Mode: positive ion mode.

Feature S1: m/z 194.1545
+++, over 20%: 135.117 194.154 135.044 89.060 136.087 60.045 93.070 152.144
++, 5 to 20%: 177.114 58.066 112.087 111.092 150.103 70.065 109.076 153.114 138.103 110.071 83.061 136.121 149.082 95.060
The ion is C12H20NO+. A better scan would help confirm this. Retention 8.2 min.

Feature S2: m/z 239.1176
+++, over 20%: 239.118 [C15H15N2O+ precursor] 225.102 [C14H13N2O+] 69.070 [C5H9+] 146.060 [C9H8NO+] 147.068 [C9H9NO+•] 198.222
++, 5 to 20%: 83.086 200.094 97.101 185.084 [C12H11NO+•] 89.060 60.045 [C2H6NO+] 198.078 [C12H10N2O+•] 90.977 111.117 211.123 [C14H15N2+] 159.067 199.086 224.095 [C14H12N2O+•] 198.092 [C13H12NO+] 160.075 [C10H10NO+] 212.093
Ion formula probably C15H15N2O+. A better scan would help confirm this. Retention 8.2 min.

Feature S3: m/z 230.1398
+++, over 20%: 230.140 [C12H16N5+ precursor] 188.106 [C10H12N4+•]
++, 5 to 20%: 187.098 [C10H11N4+] 189.114 [C10H13N4+] 147.067 [C7H7N4+] 148.087 [C8H10N3+] 149.082 [C7H9N4+] 188.093 [C9H10N5+] 147.079 [C8H9N3+•] 172.087 [C10H10N3+]
+, up to 5%: 58.066 [C3H8N+] 190.109 161.082 [C8H9N4+] 95.060 [C5H7N2+] 107.061 [C6H7N2+] 106.040 [C5H4N3+] 163.098 [C8H11N4+] 213.114 [C12H13N4+] 109.076 [C6H9N2+] 165.963 59.061 [C2H7N2+] 134.071 [C7H8N3+]
Ion formula probably C12H16N5+. A better scan would help confirm this. Retention 8.2 min.

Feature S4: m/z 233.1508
+++, over 20%: 192.125 [C9H14N5+] 124.087 [C6H10N3+] 217.108 151.033 216.125 [C11H14N5+] 107.060 [C6H7N2+] 176.144 148.087 [C8H10N3+] 175.098 [C9H11N4+]
++, 5 to 20%: 191.129 [C10H15N4+] 96.922 149.082 [C7H9N4+] 233.151 [C11H17N6+ precursor] 150.102 [C8H12N3+] 136.087 [C7H10N3+] 125.071 151.098 [C7H11N4+] 67.055 [C5H7+] 85.076 [C4H9N2+] 110.071 [C5H8N3+] 174.103 [C10H12N3+] 136.022
Ion formula probably C11H17N6+. Another ion of the same compound would help confirm this. Retention 8.2 min.

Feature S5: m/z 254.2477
+++, over 20%: 254.248 [C16H32NO+ precursor] 212.238 [C14H30N+] 69.070 [C5H9+] 83.086 [C6H11+] 97.101 [C7H13+] 60.045 [C2H6NO+]
++, 5 to 20%: 111.117 [C8H15+] 55.055 [C4H7+] 57.070 [C4H9+] 213.241 87.044 125.133 [C9H17+] 89.060 71.086 [C5H11+] 239.149 185.889
+, up to 5%: 95.085 [C7H11+] 70.074 133.086 195.211 [C14H27+] 98.105 58.066 [C3H8N+]
Ion C16H32NO+, likely [M+H]+ of C16H31NO; structure open. Retention 8.2 min.

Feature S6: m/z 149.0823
+++, over 20%: 67.029 [C3H3N2+] 149.082 [C7H9N4+ precursor]
++, 5 to 20%: 107.060 [C6H7N2+] 108.068 122.071 [C6H8N3+] 109.076 [C6H9N2+] 66.034 [C4H4N+] 108.056 [C5H6N3+]
+, up to 5%: 68.050 111.079 140.082 110.071 110.084 109.064 68.033 134.072 81.045 124.087 80.050 69.045 125.071 85.040
Ion C7H9N4+, likely [M+H]+ of C7H8N4; structure open. Retention 8.2 min.
Structure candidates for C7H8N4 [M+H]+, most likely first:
  (2,6-dimethylpyrimidin-4-yl)cyanamide, Cc1cc(NC#N)nc(C)n1, p=11%
  (4,6-Dimethylpyrimidin-2-yl)cyanamide, Cc1cc(C)nc(NC#N)n1, p=11%
  5,7-dimethyl-[1,2,4]triazolo[1,5-a]pyrimidine, Cc1cc(C)n2ncnc2n1, p=10%
  none of these, p=68%

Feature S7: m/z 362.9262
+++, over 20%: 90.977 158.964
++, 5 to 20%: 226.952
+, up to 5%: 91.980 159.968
Reads as salt cluster ion (C5H5O10Na6+). Retention 8.2 min.

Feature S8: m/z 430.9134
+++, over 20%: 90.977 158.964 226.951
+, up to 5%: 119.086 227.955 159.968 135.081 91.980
Reads as salt cluster ion (C6H6O12Na7+). Retention 8.2 min.

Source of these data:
Organism or sample type: Mus musculus
MS platform: Q Exactive
Preparation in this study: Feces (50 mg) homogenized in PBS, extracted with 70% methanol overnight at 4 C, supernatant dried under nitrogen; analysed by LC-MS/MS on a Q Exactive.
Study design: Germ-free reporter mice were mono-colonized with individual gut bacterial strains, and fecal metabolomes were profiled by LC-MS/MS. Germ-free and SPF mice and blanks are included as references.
Treatment: mono-colonized with Fusobacterium mortiforum
Material: feces
Study: Mono-Colonized GF Reporter Mice
